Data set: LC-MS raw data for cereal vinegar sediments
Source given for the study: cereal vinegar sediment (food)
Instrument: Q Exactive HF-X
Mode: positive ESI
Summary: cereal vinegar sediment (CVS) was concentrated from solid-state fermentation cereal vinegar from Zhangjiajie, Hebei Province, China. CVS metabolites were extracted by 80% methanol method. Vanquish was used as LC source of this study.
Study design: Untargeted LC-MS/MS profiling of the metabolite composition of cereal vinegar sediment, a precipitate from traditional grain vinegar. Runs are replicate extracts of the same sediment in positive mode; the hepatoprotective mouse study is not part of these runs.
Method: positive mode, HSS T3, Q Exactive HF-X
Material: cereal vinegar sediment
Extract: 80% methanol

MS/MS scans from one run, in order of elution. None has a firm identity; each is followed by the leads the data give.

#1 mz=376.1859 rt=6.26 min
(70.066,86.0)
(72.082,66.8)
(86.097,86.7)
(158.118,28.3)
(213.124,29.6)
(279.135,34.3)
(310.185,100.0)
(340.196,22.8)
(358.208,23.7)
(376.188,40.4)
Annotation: Ion C19H26N3O5+, likely [M+H]+ of C19H25N3O5; structure open. Confidence 0.96.
Fragment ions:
376.188 = C19H26N3O5+ (precursor)
279.135 = C14H19N2O4+ loss of C5H7NO
213.124 = C10H17N2O3+
158.118 = C8H16NO2+
86.097 = C5H12N+
72.082 = C4H10N+
70.066 = C4H8N+

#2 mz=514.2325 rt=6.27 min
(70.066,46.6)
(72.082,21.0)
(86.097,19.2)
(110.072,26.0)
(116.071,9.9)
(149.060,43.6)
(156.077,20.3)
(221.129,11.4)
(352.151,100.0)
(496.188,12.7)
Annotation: Low-mass fragments fit 156.077 C6H10N3O2+, 116.071 C5H10NO2+, 110.072 C5H8N3+, 86.097 C5H12N+, 72.082 C4H10N+, 70.066 C4H8N+. Formula candidates: C22H36N5O7S+ (96% of fragment height). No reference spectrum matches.

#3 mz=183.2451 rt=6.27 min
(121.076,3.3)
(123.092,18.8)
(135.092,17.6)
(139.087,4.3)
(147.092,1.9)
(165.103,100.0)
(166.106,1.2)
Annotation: Formula: undetermined. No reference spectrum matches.

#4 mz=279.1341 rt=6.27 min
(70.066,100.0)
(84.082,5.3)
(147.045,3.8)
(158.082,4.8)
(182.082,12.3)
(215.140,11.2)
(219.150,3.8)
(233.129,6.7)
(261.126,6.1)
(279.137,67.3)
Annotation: The ion is C14H19N2O4+. Class: Carboxylic acids and derivatives. This scan alone may not settle the call. Confidence 0.94.
Fragment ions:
279.137 = C14H19N2O4+ (precursor)
233.129 = C13H17N2O2+ loss of CH2O2
182.082 = C9H12NO3+ loss of C5H7NO
158.082 = C7H12NO3+
84.082 = C5H10N+
70.066 = C4H8N+

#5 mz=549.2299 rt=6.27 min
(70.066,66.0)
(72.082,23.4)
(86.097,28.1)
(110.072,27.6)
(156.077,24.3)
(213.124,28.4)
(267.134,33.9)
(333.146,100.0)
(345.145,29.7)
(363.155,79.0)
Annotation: Low-mass fragments fit 156.077 C6H10N3O2+, 110.072 C5H8N3+, 86.097 C5H12N+, 70.066 C4H8N+. Formula candidates: C24H33N6O9+ (91% of fragment height). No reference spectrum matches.

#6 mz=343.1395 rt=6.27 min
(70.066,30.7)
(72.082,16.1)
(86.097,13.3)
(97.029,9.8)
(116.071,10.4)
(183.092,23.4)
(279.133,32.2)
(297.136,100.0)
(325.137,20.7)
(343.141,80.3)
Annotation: Precursor loses CH2O2 to 297.136. Low-mass fragments fit 116.071 C5H10NO2+, 97.029 C5H5O2+, 86.097 C5H12N+, 72.082 C4H10N+, 70.066 C4H8N+. Formula: undetermined. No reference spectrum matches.

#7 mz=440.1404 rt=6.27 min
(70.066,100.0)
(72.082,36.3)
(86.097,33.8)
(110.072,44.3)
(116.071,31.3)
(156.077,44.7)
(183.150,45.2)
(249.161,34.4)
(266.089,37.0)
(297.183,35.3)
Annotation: Low-mass fragments fit 156.077 C6H10N3O2+, 116.071 C5H10NO2+, 110.072 C5H8N3+, 86.097 C5H12N+, 72.082 C4H10N+, 70.066 C4H8N+. Formula candidates: C17H22N5O9+ (90% of fragment height). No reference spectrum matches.

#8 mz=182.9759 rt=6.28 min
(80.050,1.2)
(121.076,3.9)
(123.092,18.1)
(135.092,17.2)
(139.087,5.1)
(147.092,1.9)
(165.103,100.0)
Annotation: Formula: undetermined. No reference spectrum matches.
